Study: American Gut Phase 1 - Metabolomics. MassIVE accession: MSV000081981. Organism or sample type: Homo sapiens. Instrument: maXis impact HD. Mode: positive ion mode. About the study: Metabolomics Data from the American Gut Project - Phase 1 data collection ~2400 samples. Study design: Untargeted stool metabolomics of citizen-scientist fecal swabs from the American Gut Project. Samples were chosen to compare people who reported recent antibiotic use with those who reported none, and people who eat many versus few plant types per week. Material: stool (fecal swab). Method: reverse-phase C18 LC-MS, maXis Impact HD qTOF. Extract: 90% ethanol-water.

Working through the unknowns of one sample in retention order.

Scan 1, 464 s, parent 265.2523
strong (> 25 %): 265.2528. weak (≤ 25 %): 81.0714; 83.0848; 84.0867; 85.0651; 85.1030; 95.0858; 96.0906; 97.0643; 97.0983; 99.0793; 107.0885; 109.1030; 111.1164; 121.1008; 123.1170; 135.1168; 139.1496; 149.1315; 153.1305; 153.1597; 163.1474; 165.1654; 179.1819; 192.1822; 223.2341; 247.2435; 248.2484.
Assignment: Ion formula C18H33O+; adduct and structure open. A better scan would help confirm this.

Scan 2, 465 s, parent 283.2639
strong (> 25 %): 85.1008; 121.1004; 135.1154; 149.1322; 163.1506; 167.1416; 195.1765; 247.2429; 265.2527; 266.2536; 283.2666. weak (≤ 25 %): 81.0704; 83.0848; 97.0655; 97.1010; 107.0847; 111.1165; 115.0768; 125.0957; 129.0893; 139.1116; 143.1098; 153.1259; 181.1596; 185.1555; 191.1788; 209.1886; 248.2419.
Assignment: Ion formula C18H35O2+; adduct and structure open. A better scan would help confirm this.
Peak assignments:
81.0704: C6H9+
83.0848: C6H11+
85.1008: C6H13+
97.0655: C6H9O+
97.1010: C7H13+
111.1165: C8H15+
121.1004: C9H13+
125.0957: C8H13O+
139.1116: C9H15O+
149.1322: C11H17+
181.1596: C12H21O+
247.2429: C18H31+ (loss of 2 H2O)
265.2527: C18H33O+ (loss of H2O)
283.2666: C18H35O2+ precursor

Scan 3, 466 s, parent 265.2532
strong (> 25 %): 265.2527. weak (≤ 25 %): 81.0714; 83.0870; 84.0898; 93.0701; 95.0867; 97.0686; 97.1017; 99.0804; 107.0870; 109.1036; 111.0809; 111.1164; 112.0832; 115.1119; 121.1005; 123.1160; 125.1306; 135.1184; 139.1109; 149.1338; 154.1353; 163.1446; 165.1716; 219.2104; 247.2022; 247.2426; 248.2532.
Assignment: Ion formula C18H33O+; adduct and structure open. A better scan would help confirm this.

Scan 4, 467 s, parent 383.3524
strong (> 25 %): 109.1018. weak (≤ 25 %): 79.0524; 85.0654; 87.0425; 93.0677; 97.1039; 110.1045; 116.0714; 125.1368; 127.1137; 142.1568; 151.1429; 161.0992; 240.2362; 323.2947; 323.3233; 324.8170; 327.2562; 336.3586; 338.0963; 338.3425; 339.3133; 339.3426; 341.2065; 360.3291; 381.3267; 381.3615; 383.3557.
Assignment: Ion formula C24H47O3+; adduct and structure open. A better scan would help confirm this.
Peak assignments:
109.1018: C8H13+
323.2947: C21H39O2+ (loss of C3H8O)
383.3557: C24H47O3+ precursor

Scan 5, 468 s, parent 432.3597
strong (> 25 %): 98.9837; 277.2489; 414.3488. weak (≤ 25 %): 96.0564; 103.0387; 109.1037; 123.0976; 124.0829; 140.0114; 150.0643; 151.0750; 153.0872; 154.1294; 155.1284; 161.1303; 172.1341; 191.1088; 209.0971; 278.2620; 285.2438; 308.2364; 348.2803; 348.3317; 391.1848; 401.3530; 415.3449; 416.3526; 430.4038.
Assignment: Ion formula probably C26H46N3O2+. A better scan would help confirm this. Some main peaks are unassigned, so the spectrum may be mixed.

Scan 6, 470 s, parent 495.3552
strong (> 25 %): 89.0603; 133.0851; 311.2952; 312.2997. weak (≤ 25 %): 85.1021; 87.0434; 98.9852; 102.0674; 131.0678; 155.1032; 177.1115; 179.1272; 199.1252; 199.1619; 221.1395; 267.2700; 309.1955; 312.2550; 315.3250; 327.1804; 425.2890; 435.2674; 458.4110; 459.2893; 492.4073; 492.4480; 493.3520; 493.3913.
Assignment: Ion formula probably C24H52N2O6P+. A better scan would help confirm this.
Peak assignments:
98.9852: H4O4P+
311.2952: C20H39O2+

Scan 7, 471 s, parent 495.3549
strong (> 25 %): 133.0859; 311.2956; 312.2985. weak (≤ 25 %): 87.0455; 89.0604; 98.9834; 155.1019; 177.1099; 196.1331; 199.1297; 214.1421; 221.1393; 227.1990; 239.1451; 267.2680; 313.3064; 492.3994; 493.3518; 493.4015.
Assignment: Ion formula probably C24H52N2O6P+. A better scan would help confirm this.
Peak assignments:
311.2956: C20H39O2+

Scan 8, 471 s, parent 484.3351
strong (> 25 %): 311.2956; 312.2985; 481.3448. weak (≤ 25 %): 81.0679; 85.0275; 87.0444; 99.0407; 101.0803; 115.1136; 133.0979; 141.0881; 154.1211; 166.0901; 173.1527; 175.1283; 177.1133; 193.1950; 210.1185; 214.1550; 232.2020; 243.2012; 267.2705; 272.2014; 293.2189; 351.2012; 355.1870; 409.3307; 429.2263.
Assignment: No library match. No confident formula. By mass alone: 133.0979 C5H13N2O2+, 87.0444 C4H7O2+.

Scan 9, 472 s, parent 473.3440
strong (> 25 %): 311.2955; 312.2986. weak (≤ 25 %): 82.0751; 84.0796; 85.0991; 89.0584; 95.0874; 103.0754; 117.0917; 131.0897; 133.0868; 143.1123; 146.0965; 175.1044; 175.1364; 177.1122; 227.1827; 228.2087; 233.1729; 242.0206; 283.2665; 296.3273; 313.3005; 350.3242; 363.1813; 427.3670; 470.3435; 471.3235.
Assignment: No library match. No confident formula. By mass alone: 146.0965 C10H12N+, 117.0917 C6H13O2+.

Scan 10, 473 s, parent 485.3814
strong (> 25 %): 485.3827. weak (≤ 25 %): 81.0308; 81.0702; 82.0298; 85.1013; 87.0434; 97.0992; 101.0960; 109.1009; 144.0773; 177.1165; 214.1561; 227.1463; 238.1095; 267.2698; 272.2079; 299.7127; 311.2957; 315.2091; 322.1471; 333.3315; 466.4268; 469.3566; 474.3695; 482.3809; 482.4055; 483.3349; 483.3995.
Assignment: Ion C26H54NaO6+, likely [M+Na]+ of C26H54O6; structure open. This ion alone may not settle the call.
Peak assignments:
81.0308: C3H6NaO+
81.0702: C6H9+
85.1013: C6H13+
87.0434: C4H7O2+
101.0960: C6H13O+
109.1009: C8H13+
311.2957: C20H39O2+
485.3827: C26H54NaO6+ precursor

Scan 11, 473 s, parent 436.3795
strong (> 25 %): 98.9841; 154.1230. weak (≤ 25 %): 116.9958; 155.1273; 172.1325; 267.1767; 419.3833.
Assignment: Ion C27H50NO3+, likely [M+H]+ of C27H49NO3; structure open. A better scan would help confirm this.
Peak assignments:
154.1230: C9H16NO+

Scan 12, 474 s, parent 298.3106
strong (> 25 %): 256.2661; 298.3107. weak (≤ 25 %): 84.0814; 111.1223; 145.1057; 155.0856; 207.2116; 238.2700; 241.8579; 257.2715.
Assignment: Ion C19H40NO+, likely [M+H]+ of C19H39NO; structure open.

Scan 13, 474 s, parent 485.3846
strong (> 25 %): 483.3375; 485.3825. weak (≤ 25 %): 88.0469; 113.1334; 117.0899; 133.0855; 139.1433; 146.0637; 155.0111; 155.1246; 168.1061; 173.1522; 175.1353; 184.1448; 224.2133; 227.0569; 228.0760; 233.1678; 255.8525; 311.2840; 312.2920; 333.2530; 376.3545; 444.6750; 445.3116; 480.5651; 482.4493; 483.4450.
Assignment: Ion formula probably C28H53O6+. A better scan would help confirm this.

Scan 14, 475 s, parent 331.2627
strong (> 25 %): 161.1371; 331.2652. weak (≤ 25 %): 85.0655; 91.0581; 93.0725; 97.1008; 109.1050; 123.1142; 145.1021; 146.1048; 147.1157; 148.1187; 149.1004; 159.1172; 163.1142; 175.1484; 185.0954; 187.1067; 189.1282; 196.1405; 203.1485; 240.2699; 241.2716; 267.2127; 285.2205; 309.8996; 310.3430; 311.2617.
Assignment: Ion formula probably C22H35O2+.

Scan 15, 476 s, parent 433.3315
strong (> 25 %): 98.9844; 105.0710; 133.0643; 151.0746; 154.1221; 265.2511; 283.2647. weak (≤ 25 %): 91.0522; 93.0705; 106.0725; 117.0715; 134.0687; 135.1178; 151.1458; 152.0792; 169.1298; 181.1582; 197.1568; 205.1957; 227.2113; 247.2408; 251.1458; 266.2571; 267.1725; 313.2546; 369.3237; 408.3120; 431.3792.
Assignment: Ion formula probably C27H45O4+.
